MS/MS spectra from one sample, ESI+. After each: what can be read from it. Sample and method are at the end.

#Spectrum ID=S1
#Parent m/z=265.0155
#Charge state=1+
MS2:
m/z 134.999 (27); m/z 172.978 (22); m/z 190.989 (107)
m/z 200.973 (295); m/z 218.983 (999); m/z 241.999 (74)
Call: Reads as metal adduct ion. Retention time: 0.6 min.

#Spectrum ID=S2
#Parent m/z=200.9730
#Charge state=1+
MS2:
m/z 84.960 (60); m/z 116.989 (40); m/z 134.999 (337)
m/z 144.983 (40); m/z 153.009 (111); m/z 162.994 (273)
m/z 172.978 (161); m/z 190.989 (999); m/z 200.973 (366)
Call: Probably not a sample metabolite as such: calcium adduct ion, CaC8H3NO3+. Retention time: 0.5 min.

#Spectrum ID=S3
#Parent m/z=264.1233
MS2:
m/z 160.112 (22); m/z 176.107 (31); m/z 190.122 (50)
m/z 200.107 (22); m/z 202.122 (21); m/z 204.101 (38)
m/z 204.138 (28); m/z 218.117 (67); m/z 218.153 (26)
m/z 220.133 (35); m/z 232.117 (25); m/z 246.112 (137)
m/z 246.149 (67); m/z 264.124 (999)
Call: Composition C14H18NO4+; not identified further. Retention time: 0.7 min.

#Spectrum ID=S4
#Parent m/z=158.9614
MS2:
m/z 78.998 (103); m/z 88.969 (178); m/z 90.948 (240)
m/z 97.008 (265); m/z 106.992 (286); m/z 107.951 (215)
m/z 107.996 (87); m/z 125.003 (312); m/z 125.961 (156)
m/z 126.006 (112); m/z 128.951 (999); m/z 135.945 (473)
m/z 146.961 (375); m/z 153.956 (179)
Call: Reads as inorganic or metal-containing ion. Retention time: 0.5 min.

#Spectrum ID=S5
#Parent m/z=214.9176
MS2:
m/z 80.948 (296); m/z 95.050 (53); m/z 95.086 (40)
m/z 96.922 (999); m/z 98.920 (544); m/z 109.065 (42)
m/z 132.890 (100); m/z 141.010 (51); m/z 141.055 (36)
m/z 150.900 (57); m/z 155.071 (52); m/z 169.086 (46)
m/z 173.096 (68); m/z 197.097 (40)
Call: Reads as inorganic or metal-containing ion. Retention time: 0.6 min.

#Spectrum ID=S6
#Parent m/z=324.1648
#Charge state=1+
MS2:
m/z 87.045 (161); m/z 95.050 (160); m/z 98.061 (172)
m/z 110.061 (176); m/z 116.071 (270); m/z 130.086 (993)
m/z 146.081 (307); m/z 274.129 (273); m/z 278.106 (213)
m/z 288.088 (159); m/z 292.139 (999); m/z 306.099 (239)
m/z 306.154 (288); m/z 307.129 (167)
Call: Ion formula probably C13H26NO8+. Retention time: 0.9 min.
Fragment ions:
- 292.139: C12H22NO7+
- 274.129: C12H20NO6+
- 146.081: C6H12NO3+
- 130.086: C6H12NO2+
- 116.071: C5H10NO2+
- 110.061: C6H8NO+
- 98.061: C5H8NO+
- 95.050: C6H7O+
- 87.045: C4H7O2+

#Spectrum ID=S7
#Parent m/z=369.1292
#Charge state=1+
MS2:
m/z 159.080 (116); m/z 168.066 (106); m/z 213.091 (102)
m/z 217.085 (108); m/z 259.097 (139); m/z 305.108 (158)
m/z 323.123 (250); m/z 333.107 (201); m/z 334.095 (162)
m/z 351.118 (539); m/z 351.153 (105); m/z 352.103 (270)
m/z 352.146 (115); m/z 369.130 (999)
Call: Ion formula probably C17H25N2O3S2+. This scan alone may not settle the call. Retention time: 1.0 min.

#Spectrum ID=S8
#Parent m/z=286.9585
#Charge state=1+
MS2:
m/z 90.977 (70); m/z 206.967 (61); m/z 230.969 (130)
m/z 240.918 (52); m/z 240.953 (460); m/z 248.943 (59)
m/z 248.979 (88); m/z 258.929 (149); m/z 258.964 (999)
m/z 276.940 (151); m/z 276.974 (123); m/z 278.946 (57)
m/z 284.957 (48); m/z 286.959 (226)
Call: Reads as inorganic or metal-containing ion. Retention time: 0.6 min.

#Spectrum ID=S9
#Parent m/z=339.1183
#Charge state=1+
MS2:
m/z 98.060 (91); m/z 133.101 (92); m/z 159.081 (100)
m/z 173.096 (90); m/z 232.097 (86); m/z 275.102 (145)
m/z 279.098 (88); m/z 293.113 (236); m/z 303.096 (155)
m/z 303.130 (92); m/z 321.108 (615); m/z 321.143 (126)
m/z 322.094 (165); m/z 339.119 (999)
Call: C15H19N2O7+; most likely C15H18N2O7 as [M+H]+. No structure assigned. Retention time: 1.0 min.
Fragment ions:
- 339.119: precursor
- 321.108: C15H17N2O6+
- 279.098: C13H15N2O5+
- 232.097: C13H14NO3+
- 173.096: C12H13O+
- 159.081: C11H11O+
- 133.101: C10H13+
- 98.060: C5H8NO+

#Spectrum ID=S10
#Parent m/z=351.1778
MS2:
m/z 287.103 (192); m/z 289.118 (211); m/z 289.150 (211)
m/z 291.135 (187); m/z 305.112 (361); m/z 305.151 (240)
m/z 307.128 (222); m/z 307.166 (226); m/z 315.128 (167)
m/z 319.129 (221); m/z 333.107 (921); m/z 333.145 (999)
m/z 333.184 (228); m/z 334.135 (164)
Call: Formula: undetermined. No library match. Retention time: 0.6 min.

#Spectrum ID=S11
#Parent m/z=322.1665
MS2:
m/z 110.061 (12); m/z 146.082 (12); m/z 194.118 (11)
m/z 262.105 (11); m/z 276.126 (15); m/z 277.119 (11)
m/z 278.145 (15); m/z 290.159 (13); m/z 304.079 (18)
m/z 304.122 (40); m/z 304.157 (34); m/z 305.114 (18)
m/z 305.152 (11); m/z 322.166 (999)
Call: Neutral losses: H2O to 304.157, C2H6O to 276.126. Small ions: 146.082 C6H12NO3+, 110.061 C6H8NO+. Formula: undetermined. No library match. Retention time: 0.6 min.

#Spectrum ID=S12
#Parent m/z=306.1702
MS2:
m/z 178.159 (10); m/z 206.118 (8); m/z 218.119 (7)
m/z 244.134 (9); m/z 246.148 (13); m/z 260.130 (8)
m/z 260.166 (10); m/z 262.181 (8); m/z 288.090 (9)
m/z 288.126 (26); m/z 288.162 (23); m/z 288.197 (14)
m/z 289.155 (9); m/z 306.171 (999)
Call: Composition C17H24NO4+; not identified further. Retention time: 0.7 min.
Fragment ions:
- 306.171: precursor
- 262.181: C16H24NO2+
- 260.166: C16H22NO2+
- 244.134: C15H18NO2+
- 218.119: C13H16NO2+
- 206.118: C12H16NO2+
- 178.159: C12H20N+

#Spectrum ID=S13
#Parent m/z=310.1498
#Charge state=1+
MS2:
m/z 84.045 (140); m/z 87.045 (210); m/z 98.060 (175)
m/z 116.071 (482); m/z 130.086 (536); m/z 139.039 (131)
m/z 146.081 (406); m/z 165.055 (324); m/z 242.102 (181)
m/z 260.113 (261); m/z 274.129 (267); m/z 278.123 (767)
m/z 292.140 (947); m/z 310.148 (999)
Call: Neutral losses: H2O to 292.140, CH4O to 278.123, 2 H2O to 274.129, C6H12O6 to 130.086. Small ions: 146.081 C6H12NO3+, 130.086 C6H12NO2+, 116.071 C5H10NO2+, 98.060 C5H8NO+, 87.045 C4H7O2+, 84.045 C4H6NO+. Formula: undetermined. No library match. Retention time: 0.8 min.

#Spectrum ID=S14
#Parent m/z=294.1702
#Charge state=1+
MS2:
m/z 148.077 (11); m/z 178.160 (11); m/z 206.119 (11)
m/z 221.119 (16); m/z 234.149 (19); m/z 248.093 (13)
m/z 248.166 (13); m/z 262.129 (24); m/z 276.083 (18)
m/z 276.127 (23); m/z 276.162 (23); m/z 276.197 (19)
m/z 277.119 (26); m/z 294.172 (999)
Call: Ion formula probably C16H24NO4+. Retention time: 0.7 min.
Fragment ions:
- 294.172: precursor
- 248.166: C15H22NO2+
- 234.149: C14H20NO2+
- 221.119: C13H17O3+
- 206.119: C12H16NO2+
- 178.160: C12H20N+
- 148.077: C9H10NO+

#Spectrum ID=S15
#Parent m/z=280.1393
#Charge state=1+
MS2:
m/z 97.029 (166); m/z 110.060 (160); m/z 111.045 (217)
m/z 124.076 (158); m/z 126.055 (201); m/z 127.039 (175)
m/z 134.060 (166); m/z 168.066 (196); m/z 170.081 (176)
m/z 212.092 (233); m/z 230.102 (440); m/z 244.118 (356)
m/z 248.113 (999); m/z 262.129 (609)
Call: C11H22NO7+; most likely C11H21NO7 as [M+H]+. No structure assigned. Retention time: 0.9 min.
Fragment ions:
- 262.129: C11H20NO6+
- 248.113: C10H18NO6+
- 230.102: C10H16NO5+
- 212.092: C10H14NO4+
- 170.081: C8H12NO3+
- 168.066: C8H10NO3+
- 134.060: C8H8NO+
- 127.039: C6H7O3+
- 126.055: C6H8NO2+
- 124.076: C7H10NO+
- 111.045: C6H7O2+
- 110.060: C6H8NO+
- 97.029: C5H5O2+

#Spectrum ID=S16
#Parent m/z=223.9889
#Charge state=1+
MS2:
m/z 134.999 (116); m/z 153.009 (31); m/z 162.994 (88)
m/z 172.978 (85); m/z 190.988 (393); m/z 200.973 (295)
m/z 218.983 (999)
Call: Reads as metal adduct ion. Retention time: 0.5 min.

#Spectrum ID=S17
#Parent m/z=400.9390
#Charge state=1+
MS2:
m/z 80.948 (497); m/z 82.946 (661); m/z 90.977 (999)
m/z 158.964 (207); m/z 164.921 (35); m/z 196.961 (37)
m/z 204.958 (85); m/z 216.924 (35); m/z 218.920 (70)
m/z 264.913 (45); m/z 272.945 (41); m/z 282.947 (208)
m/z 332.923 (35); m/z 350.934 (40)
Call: Reads as inorganic or metal-containing ion. Retention time: 0.6 min.

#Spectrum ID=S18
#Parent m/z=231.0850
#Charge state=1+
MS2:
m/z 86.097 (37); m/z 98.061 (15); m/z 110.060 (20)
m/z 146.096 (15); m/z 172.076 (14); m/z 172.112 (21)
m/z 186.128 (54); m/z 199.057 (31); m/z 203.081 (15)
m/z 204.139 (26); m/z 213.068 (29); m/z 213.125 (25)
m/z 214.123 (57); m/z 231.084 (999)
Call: Small ions: 110.060 C6H8NO+, 98.061 C5H8NO+. Formula: undetermined. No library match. Retention time: 0.6 min.

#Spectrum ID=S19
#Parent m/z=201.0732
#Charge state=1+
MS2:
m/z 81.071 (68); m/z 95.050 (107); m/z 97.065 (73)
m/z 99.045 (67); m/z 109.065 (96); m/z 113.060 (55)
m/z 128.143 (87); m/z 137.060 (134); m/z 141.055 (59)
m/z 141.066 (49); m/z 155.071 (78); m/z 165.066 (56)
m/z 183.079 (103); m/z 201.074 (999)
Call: C7H14NaO5+; most likely C7H14O5 as [M+Na]+. No structure assigned. Retention time: 0.9 min.

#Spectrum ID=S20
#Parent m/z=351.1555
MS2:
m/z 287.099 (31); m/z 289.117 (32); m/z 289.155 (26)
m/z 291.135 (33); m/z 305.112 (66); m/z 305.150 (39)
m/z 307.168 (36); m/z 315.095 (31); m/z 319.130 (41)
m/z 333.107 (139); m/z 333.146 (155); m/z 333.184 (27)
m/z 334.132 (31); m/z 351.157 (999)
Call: Ion formula probably C17H23N2O6+. This scan alone may not settle the call. Retention time: 0.6 min.

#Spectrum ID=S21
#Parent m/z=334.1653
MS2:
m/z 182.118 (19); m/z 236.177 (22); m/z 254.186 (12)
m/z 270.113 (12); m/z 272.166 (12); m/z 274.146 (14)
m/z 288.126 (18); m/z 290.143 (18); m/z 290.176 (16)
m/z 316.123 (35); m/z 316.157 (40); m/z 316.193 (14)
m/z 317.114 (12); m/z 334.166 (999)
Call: Ion formula probably C18H24NO5+. Retention time: 0.6 min.

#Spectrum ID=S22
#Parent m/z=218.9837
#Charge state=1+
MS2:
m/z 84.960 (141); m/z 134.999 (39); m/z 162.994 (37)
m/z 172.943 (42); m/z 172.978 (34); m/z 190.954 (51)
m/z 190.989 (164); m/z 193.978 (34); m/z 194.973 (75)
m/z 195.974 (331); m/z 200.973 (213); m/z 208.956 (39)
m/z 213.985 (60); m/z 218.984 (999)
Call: Reads as inorganic or metal-containing ion. Retention time: 0.6 min.

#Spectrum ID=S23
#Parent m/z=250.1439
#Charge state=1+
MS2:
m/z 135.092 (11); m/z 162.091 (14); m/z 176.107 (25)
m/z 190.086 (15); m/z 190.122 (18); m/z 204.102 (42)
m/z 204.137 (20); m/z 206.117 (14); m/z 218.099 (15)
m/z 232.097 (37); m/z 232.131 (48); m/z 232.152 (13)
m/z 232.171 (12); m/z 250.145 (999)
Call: Composition C14H20NO3+; not identified further. This scan alone may not settle the call. Retention time: 0.6 min.

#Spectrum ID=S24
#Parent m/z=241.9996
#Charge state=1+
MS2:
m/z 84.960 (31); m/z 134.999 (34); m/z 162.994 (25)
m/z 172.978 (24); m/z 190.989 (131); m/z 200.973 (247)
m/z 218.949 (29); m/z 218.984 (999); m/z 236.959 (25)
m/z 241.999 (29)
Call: Reads as inorganic or metal-containing ion. Retention time: 0.6 min.

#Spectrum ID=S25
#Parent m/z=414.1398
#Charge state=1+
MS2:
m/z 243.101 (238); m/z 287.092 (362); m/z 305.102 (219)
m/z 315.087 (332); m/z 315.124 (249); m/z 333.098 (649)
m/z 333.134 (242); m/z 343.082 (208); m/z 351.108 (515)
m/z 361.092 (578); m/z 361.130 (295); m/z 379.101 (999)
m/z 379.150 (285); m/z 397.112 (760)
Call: C18H24NO10+; most likely C18H20O10 as [M+NH4]+. No structure assigned. Retention time: 0.7 min.
Fragment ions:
- 361.092: C18H17O8+
- 351.108: C17H19O8+
- 343.082: C18H15O7+
- 333.098: C17H17O7+
- 315.087: C17H15O6+
- 305.102: C16H17O6+
- 287.092: C16H15O5+
- 243.101: C15H15O3+

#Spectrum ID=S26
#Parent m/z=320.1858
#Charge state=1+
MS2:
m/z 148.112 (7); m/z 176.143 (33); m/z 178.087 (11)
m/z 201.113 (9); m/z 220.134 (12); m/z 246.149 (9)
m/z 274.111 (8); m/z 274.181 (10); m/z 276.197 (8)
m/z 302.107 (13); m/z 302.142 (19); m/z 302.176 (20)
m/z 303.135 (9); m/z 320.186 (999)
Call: C18H26NO4+; most likely C18H25NO4 as [M+H]+. No structure assigned. Retention time: 0.7 min.
Fragment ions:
- 320.186: precursor
- 302.176: C18H24NO3+
- 276.197: C17H26NO2+
- 274.181: C17H24NO2+
- 246.149: C15H20NO2+
- 220.134: C13H18NO2+
- 201.113: C10H17O4+
- 178.087: C10H12NO2+
- 176.143: C12H18N+
- 148.112: C10H14N+
Ranked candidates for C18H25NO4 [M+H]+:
- CC1=CC2(CCCCN3C(C4CC(C)C(=O)O4)CCC32)OC1=O (0.21)
- none of these (0.79)

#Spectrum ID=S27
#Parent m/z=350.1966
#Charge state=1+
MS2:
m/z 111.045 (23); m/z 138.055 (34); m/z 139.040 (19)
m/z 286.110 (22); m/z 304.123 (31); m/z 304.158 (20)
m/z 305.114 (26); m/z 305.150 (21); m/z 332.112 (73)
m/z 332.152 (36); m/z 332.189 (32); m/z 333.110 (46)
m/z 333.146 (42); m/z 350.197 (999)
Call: Ion formula probably C19H28NO5+. This scan alone may not settle the call. Retention time: 0.7 min.

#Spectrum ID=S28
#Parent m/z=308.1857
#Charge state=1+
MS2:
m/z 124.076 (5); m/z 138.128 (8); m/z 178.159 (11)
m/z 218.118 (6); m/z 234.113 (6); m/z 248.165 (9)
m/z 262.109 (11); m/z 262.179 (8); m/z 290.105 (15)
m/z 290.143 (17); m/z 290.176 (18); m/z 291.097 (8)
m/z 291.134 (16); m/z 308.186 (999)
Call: Ion formula probably C17H26NO4+. Retention time: 0.7 min.

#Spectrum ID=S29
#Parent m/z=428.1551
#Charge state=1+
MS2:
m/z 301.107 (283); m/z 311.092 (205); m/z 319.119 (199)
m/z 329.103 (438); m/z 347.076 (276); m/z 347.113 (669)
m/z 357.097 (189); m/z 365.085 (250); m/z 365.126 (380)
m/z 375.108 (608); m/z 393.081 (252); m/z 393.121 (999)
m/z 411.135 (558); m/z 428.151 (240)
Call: C19H26NO10+; most likely C19H22O10 as [M+NH4]+. No structure assigned. Retention time: 0.7 min.

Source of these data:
Source given for the study: environmental samples
Instrument: Q Exactive
Preparation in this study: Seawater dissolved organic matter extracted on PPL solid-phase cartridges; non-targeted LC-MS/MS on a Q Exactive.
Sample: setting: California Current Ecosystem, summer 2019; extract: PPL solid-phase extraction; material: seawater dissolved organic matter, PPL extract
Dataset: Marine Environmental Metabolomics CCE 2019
